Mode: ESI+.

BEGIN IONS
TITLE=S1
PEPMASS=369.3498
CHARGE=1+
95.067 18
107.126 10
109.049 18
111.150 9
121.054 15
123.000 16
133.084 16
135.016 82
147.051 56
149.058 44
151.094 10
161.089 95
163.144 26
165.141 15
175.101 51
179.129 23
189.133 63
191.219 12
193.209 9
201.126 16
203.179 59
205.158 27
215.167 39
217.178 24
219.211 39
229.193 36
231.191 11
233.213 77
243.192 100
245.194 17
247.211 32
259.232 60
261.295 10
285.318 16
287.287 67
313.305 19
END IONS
Best ion formula, uncertain: C27H45+. This scan alone may not settle the call. Some main peaks are unassigned, so the spectrum may be mixed. Elutes at 29.5 min.

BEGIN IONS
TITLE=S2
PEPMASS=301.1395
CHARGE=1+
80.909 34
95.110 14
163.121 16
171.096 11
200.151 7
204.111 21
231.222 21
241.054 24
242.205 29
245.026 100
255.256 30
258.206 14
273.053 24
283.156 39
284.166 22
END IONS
Best ion formula, uncertain: C16H22NaO4+. This scan alone may not settle the call. Elutes at 29.5 min.

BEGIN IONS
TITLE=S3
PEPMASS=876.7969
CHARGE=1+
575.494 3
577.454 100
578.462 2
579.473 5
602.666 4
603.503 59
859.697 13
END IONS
Best ion formula, uncertain: C55H106NO6+. This scan alone may not settle the call. Some main peaks are unassigned, so the spectrum may be mixed. Elutes at 29.5 min.

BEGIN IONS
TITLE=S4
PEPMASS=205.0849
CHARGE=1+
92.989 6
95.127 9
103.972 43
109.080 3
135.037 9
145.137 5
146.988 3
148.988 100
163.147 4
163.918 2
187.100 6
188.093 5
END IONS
Best ion formula, uncertain: C12H13O3+. This scan alone may not settle the call. Some main peaks are unassigned, so the spectrum may be mixed. Elutes at 29.5 min.

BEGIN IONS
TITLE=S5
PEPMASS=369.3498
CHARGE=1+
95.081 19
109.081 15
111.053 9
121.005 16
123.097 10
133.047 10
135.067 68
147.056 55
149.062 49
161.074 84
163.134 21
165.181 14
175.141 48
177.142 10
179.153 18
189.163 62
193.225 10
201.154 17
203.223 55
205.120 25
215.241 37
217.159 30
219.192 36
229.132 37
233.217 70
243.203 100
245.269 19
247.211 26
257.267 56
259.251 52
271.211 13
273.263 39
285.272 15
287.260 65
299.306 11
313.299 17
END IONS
Best ion formula, uncertain: C27H45+. This scan alone may not settle the call. Some main peaks are unassigned, so the spectrum may be mixed. Elutes at 29.6 min.

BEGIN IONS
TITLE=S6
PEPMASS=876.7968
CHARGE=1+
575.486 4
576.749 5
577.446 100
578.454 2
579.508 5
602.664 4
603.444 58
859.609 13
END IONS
Best ion formula, uncertain: C55H106NO6+. Some main peaks are unassigned, so the spectrum may be mixed. Elutes at 29.7 min.

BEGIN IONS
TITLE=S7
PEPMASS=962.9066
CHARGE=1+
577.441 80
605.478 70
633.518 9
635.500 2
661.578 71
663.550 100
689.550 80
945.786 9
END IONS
Best ion formula, uncertain: C61H120NO6+. This scan alone may not settle the call. Some main peaks are unassigned, so the spectrum may be mixed. Elutes at 29.7 min.

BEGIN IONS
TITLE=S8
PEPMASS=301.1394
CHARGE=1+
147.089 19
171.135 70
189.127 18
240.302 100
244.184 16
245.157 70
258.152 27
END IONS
Best ion formula, uncertain: C16H22NaO4+. This scan alone may not settle the call. Elutes at 29.7 min.

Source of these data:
Organism or sample type: Homo sapiens
Mass spectrometer: LTQ Velos ETD
Run details: clinical group: undiagnosed disease network participant (proband or relative); material: blood plasma; method: LC-MS/MS lipidomics positive mode
Title: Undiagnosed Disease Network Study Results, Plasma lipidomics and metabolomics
